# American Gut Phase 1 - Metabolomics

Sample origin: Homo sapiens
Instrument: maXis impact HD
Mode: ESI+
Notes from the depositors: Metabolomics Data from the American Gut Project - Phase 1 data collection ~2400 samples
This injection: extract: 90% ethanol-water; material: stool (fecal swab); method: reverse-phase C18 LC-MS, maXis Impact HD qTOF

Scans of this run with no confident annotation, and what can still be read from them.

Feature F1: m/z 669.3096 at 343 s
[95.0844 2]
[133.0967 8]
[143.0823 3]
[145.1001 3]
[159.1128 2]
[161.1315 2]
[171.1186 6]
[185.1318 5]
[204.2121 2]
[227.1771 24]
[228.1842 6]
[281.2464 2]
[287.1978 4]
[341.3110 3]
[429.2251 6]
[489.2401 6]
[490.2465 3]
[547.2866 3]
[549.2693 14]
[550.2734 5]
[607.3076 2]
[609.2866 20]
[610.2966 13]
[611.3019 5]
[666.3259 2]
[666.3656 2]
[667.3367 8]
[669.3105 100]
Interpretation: Fragments: 549.2693 C29H41O10+, 489.2401 C25H38NaO8+, 429.2251 C23H34NaO6+. Tentative composition C31H50NaO14+.

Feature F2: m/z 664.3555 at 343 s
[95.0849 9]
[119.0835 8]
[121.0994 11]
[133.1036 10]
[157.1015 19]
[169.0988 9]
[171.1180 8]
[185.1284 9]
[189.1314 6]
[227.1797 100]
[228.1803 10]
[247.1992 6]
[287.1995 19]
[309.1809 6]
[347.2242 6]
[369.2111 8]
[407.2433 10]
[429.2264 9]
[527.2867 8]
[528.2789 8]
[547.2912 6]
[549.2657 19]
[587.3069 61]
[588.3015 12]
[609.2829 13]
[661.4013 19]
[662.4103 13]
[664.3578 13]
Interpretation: Tentative composition C31H54NO14+. This ion alone may not settle the call.

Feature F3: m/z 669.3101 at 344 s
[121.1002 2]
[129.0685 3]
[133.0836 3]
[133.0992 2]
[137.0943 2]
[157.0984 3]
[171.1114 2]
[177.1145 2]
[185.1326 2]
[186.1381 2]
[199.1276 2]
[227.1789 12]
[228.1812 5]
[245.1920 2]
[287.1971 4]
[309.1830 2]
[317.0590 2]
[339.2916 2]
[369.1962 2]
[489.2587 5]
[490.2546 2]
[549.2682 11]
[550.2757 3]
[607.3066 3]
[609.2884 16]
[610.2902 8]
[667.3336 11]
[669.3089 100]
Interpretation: Fragments: 549.2682 C29H41O10+, 227.1789 C17H23+, 129.0685 C10H9+. Tentative composition C31H50NaO14+.

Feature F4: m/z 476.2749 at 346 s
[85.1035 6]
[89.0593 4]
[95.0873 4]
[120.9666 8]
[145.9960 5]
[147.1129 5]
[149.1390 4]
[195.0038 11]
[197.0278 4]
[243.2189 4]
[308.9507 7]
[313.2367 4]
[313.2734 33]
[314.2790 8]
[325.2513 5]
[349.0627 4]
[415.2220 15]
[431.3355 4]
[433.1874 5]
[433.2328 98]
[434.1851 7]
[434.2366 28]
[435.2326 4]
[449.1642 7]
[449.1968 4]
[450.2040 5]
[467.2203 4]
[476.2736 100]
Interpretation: Assigned ions: 433.2328 C19H39NaO7P+, 415.2220 C19H37NaO6P+, 313.2734 C19H37O3+, 145.9960 C2H6NNaO3P+. Likely the lipid LPE 16:0 (C21H44NO7P, [M+Na]+).

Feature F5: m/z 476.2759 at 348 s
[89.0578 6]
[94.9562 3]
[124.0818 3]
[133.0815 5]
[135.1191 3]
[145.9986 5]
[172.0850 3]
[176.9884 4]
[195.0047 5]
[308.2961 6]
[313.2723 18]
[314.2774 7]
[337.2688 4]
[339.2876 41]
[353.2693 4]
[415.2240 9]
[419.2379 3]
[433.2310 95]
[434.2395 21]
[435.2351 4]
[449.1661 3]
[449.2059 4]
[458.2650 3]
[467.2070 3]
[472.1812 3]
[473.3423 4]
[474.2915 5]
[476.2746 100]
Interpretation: Main product ions: 433.2310 C19H39NaO7P+, 337.2688 C19H38NaO3+, 313.2723 C19H37O3+, 145.9986 C4H5NO3P+. Tentatively the lipid LPE 16:0 (C21H44NO7P, [M+Na]+).

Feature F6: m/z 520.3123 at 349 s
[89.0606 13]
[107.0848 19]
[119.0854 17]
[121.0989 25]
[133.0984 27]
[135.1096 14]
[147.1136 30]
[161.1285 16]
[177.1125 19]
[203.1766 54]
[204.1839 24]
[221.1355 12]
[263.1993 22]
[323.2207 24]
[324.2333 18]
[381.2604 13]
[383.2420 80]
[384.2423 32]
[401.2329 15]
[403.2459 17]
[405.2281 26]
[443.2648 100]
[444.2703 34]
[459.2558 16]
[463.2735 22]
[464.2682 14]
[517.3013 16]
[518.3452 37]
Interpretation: Tentative composition C25H46NO10+. A better scan would help confirm this.

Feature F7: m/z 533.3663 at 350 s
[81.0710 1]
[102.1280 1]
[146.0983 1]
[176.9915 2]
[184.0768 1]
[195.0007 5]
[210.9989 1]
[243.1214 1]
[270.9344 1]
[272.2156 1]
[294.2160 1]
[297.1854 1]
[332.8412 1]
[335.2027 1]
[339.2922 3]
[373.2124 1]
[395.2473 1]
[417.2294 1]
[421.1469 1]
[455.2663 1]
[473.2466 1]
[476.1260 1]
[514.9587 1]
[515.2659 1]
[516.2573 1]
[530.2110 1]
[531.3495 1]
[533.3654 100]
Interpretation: Tentative composition C32H53O4S+. A better scan would help confirm this.

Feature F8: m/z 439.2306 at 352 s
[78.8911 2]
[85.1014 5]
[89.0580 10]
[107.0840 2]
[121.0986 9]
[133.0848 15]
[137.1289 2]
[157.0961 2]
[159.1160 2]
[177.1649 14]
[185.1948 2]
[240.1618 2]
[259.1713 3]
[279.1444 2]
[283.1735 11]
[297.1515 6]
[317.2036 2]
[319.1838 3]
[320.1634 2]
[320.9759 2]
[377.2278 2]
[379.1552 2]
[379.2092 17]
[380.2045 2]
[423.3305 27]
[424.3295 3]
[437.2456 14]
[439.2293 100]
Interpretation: Main product ions: 297.1515 C12H25O8+, 283.1735 C12H27O7+, 133.0848 C6H13O3+. C21H36NaO8+; most likely C21H36O8 as [M+Na]+. No structure assigned.

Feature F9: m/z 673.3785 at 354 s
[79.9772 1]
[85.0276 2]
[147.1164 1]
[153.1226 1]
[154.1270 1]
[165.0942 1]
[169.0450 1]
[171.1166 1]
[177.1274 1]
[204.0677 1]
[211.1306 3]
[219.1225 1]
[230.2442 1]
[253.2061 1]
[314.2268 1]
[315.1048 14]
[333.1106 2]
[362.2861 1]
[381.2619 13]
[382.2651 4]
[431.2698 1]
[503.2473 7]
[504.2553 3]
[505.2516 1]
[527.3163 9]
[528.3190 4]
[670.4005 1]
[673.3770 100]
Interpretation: Fragments: 503.2473 C24H39O11+, 381.2619 C22H37O5+. [M+Na]+ of C32H58O13; a weak lead is Rha-Rha-C10-C10, CCCCCCCC(CC(=O)O)OC(=O)CC(CCCCCCC)OC1OC(C)C(O)C(O)C1OC1OC(C)C(O)C(O)C1O or something close to it. Likely class: Fatty Acyls.
Ranked candidates for C32H58O13 [M+Na]+: Rha-Rha-C10-C10, CCCCCCCC(CC(=O)O)OC(=O)CC(CCCCCCC)OC1OC(C)C(O)C(O)C1OC1OC(C)C(O)C(O)C1O: 0.63 | CCCCCCCC(CC(=O)O)OC(=O)CC(CCCCCCC)OC1OC(C)C(O)C(OC2OC(C)C(O)C(O)C2O)C1O: 0.06 | CCCCCCCC(CC(=O)O)OC(=O)CC(CCCCCCC)OC1(OC2OC(C)C(O)C(O)C2O)COC(C)C(O)C1O: 0.05 | CCCCCC(C)C(CC(=O)O)OC(=O)CC(OC1OC(C)C(O)C(O)C1OC1OC(C)C(O)C(O)C1O)C(C)CCCCC: 0.04 | not listed: 0.22

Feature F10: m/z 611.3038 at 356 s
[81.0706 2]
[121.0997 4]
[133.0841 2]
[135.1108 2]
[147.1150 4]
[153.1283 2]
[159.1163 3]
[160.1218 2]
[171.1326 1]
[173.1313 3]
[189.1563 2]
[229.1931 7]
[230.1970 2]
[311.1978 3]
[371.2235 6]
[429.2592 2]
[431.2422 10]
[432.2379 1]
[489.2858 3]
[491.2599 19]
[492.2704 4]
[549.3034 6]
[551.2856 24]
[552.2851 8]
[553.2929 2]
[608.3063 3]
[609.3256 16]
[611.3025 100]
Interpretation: Tentative composition C29H48NaO12+. A better scan would help confirm this.

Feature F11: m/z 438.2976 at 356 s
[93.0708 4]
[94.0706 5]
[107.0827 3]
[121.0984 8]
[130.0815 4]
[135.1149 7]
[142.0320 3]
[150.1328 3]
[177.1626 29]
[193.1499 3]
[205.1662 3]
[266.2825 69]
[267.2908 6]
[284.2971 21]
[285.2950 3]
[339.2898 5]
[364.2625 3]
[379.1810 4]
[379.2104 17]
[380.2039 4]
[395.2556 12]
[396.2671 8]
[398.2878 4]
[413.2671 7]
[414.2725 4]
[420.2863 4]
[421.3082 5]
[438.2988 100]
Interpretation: Peaks explained: 420.2863 C21H43NO5P+, 395.2556 C19H40O6P+, 266.2825 C18H36N+, 177.1626 C13H21+. Tentatively the lipid LPE O-16:1 (C21H44NO6P, [M+H]+).

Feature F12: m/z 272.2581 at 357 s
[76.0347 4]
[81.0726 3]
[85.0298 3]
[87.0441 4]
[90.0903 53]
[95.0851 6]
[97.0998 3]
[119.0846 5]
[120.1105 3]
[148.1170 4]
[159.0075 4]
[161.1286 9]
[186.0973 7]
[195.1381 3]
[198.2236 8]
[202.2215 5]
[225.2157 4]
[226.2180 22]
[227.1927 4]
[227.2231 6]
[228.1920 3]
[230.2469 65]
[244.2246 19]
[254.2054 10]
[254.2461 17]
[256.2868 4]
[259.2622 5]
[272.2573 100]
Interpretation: Fragment formulas: 254.2461 C16H32NO+, 244.2246 C14H30NO2+, 230.2469 C14H32NO+, 119.0846 C9H11+, 95.0851 C7H11+, 90.0903 C4H12NO+. C16H34NO2+; most likely C16H33NO2 as [M+H]+. No structure assigned. Likely class: Fatty Acyls.
Ranked candidates for C16H33NO2 [M+H]+: N-(2-ethoxyethyl)dodecanamide, CCCCCCCCCCCC(=O)NCCOCC: 0.04 | 3-dehydrohexadecasphinganine, CCCCCCCCCCCCCC(=O)C(N)CO: 0.03 | N-(4-hydroxybutyl)dodecanamide, CCCCCCCCCCCC(=O)NCCCCO: 0.03 | not listed: 0.90

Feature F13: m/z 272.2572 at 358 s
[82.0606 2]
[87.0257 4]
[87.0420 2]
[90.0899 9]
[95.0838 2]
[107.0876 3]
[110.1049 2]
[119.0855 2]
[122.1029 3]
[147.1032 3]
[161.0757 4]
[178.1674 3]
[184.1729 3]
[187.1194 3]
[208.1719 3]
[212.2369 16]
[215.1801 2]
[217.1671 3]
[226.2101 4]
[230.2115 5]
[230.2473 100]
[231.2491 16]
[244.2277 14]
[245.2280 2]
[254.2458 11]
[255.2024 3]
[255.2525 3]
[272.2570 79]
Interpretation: [M+H]+ of C16H33NO2; a weak lead is Myristoyl Ethanolamide, CCCCCCCCCCCCCC(=O)NCCO or something close to it. A better scan would help confirm this.

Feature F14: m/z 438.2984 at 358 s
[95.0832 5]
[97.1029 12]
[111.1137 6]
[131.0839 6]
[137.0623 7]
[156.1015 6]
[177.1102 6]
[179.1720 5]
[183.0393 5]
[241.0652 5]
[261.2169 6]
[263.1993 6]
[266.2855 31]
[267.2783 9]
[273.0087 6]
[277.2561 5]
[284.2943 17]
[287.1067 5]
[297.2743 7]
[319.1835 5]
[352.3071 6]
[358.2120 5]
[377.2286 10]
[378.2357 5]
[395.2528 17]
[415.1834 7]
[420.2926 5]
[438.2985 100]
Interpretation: Ion formula C21H45NO6P+; adduct and structure open. A better scan would help confirm this.

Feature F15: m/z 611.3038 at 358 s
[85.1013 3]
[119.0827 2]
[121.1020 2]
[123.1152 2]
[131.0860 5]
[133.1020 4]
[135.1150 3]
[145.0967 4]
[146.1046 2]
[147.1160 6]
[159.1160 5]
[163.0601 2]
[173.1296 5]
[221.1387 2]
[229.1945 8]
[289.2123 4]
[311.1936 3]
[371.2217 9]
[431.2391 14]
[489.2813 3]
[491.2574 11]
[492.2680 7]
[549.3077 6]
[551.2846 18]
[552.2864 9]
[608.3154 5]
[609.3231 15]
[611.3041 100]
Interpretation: Tentative composition C29H48NaO12+. A better scan would help confirm this.

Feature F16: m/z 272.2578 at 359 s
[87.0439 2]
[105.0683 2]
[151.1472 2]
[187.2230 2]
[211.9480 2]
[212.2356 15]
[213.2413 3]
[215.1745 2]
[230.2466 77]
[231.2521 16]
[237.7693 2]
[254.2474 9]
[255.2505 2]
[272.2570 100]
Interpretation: Main product ions: 254.2474 C16H32NO+, 230.2466 C14H32NO+, 212.2356 C14H30N+. [M+H]+ of C16H33NO2; a weak lead is N-dodecyl-N-(2-hydroxyethyl)acetamide, CCCCCCCCCCCCN(CCO)C(C)=O or something close to it. Likely class: Carboxylic acids and derivatives.
Ranked candidates for C16H33NO2 [M+H]+: N-dodecyl-N-(2-hydroxyethyl)acetamide, CCCCCCCCCCCCN(CCO)C(C)=O: 0.68 | not listed: 0.32

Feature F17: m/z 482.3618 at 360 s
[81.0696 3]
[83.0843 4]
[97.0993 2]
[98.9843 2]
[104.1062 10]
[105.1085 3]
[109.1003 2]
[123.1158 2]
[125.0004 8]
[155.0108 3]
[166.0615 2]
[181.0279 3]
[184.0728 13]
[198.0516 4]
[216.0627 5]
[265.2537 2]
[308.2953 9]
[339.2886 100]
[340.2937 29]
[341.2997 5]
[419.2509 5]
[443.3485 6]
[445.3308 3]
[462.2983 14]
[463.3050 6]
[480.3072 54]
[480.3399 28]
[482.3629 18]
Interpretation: Tentatively the lipid LPC O-16:0 (C24H52NO6P, [M+H]+).

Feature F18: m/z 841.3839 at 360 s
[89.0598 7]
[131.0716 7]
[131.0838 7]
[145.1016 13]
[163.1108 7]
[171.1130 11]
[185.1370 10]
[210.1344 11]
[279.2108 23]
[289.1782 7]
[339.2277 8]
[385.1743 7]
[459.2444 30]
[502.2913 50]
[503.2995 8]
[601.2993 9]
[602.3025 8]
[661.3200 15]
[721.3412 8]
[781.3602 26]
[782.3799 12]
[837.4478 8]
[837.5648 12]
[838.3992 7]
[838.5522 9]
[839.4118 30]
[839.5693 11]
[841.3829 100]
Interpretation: Tentative composition C39H62NaO18+. This ion alone may not settle the call.

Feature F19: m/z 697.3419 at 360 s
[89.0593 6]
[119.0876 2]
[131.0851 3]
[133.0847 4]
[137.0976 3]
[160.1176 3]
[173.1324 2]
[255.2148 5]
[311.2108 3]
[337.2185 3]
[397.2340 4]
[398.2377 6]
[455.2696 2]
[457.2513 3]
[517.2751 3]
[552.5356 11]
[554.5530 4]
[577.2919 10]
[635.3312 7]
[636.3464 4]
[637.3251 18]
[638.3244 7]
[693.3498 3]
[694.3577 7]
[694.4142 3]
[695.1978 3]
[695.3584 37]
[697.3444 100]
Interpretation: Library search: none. Formula: undetermined. Fragments with one fitting formula: 173.1324 C13H17+, 131.0851 C10H11+, 89.0593 C4H9O2+. Often a marker: 89.0593 (polyethylene glycol unit); isomers are possible.
